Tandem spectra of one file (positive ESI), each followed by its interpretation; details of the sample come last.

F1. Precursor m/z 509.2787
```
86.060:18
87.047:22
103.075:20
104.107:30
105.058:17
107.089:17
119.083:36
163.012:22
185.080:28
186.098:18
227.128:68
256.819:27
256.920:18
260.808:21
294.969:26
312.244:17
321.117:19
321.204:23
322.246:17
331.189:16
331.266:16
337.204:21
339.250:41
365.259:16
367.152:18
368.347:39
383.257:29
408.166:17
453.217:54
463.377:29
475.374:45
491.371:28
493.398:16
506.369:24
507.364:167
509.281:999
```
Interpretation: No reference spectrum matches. Formula: undetermined. Small ions: 104.107 C5H14NO+, 103.075 C5H11O2+, 86.060 C4H8NO+. Often a marker: 104.107 (choline); isomers are possible. It comes off at 9.1 min.

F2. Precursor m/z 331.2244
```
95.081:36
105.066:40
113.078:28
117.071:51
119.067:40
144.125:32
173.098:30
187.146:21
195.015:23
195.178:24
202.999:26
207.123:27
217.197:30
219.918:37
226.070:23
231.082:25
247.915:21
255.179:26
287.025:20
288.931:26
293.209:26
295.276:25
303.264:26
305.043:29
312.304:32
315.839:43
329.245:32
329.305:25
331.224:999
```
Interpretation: Ion formula C19H32NaO3+; adduct and structure open. This ion alone may not settle the call. It comes off at 9.1 min.

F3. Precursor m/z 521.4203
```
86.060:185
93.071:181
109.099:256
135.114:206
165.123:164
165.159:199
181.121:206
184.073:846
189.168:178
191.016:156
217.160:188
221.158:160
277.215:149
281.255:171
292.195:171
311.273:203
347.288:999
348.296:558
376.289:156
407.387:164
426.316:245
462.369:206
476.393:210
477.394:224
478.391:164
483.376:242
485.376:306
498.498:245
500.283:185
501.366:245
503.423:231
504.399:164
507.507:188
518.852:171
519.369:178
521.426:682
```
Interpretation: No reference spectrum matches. Formula: undetermined. Small ions: 165.123 C6H17N2O3+, 86.060 C4H8NO+. It comes off at 9.1 min.

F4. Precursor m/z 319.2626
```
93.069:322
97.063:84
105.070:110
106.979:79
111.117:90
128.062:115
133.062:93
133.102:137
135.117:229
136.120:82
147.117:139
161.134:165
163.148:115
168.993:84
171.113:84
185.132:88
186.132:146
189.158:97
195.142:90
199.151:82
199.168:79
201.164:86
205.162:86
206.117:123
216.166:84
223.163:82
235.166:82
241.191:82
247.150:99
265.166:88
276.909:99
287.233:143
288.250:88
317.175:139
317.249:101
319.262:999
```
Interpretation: Ion formula probably C21H35O2+. It comes off at 9.2 min.

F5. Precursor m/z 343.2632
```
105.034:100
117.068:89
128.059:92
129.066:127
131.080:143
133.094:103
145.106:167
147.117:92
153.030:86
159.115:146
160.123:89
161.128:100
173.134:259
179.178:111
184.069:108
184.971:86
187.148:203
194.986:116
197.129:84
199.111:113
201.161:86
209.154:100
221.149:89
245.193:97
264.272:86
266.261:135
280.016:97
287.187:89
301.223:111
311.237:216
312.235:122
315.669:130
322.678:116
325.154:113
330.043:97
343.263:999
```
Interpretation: Ion formula probably C23H35O2+. It comes off at 9.2 min.

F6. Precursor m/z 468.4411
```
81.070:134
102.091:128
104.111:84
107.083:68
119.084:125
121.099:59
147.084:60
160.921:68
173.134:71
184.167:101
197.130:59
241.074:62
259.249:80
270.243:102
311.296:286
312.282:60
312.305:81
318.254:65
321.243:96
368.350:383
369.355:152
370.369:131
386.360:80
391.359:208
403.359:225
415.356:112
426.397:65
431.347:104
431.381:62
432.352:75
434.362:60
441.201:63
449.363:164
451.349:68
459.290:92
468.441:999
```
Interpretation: Ion formula probably C29H58NO3+. It comes off at 9.2 min.

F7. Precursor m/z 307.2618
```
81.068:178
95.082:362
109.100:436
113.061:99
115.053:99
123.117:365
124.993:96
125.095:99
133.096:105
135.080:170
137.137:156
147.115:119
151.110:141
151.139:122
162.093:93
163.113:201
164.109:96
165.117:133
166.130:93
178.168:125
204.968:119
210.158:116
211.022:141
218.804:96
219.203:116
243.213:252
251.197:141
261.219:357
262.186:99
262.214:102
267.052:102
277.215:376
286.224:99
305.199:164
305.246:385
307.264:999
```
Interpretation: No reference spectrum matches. Formula candidates: C20H35O2+ (score 0.26, explains 38%). Precursor loses C2H6O to 261.219. Small ions: 135.080 C9H11O+, 125.095 C8H13O+, 123.117 C9H15+, 109.100 C8H13+. It comes off at 9.2 min.

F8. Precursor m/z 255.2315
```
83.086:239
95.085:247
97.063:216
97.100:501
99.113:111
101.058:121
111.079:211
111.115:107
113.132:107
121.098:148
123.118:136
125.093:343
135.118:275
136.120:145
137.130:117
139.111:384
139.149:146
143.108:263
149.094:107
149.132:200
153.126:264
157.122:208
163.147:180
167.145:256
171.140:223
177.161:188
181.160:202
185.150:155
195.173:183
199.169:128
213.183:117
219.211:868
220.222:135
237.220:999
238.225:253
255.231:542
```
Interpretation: Ion formula C16H31O2+; adduct and structure open. This scan alone may not settle the call. It comes off at 9.3 min.

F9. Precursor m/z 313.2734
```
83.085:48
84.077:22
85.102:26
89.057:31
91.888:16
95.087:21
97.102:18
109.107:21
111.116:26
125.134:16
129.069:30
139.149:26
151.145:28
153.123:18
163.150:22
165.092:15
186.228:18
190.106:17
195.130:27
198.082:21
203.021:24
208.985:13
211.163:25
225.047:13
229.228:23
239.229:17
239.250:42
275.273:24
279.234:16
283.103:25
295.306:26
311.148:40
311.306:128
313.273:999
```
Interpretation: Ion formula probably C19H37O3+. It comes off at 9.4 min.

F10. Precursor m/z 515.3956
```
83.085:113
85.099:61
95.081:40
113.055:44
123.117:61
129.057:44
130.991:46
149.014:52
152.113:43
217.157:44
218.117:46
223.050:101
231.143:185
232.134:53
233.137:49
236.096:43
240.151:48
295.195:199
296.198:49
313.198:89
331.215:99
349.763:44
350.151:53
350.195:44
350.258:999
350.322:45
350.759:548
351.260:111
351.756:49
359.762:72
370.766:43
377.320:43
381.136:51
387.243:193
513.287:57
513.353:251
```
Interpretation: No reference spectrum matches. Formula: undetermined. Small ions: 123.117 C9H15+, 83.085 C6H11+. It comes off at 9.4 min.

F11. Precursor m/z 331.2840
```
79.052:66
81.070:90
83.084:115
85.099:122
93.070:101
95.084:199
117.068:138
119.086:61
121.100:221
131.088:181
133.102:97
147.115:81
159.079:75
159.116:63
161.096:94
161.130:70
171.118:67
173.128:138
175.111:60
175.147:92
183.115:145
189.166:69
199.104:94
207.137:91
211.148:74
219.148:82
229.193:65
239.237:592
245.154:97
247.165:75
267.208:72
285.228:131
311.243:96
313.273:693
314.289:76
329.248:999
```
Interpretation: Ion formula C19H39O4+; adduct and structure open. It comes off at 9.4 min.

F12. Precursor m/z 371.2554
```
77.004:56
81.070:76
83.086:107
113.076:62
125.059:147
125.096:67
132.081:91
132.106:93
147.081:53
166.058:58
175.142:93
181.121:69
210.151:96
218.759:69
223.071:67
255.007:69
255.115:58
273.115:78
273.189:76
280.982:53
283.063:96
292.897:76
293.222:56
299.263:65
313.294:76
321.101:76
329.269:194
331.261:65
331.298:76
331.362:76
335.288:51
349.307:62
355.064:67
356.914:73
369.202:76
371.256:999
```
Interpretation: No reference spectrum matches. Formula: undetermined. Small ions: 125.096 C8H13O+, 125.059 C7H9O2+, 81.070 C6H9+. It comes off at 9.4 min.

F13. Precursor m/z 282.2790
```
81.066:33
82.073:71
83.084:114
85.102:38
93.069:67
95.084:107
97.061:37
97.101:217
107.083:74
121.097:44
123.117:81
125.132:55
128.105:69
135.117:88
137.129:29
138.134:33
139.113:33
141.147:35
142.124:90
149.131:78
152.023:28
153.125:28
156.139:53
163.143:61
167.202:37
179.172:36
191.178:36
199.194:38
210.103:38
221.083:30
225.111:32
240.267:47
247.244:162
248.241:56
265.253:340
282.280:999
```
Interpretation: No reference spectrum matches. Formula: undetermined. Precursor loses C2H2O to 240.267. Small ions: 125.132 C9H17+, 123.117 C9H15+, 97.101 C7H13+, 95.084 C7H11+, 83.084 C6H11+. It comes off at 9.4 min.

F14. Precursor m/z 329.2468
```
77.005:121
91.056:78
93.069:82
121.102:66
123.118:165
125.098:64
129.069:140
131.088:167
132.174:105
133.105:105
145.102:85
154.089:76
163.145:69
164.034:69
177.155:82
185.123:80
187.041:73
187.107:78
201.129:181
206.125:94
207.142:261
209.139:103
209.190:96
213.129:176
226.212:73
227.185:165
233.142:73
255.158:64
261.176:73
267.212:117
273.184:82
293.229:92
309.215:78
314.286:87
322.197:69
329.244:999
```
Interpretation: Ion formula probably C22H33O2+. It comes off at 9.5 min.

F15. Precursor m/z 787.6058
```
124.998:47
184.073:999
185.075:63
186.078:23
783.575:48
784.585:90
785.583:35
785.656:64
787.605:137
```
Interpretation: Ion formula probably C44H85NO8P+. Likely class: Glycerophospholipids. What was isolated is the M+1 isotope of that ion. It comes off at 9.5 min.

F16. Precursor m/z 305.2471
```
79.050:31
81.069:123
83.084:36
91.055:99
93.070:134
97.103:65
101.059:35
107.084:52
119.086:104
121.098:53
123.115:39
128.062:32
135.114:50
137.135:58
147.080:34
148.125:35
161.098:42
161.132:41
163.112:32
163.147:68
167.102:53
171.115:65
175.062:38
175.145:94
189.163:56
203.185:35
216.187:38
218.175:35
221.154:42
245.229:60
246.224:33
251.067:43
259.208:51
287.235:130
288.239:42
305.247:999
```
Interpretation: Ion formula C20H33O2+; adduct and structure open. It comes off at 9.5 min.

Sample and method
Organism or sample type: Homo sapiens
Instrument: maXis 4G
Preparation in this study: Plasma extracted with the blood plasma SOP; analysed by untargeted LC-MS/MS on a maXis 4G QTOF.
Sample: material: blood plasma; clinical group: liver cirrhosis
Data set: Nobel twin study blood plasma
MassIVE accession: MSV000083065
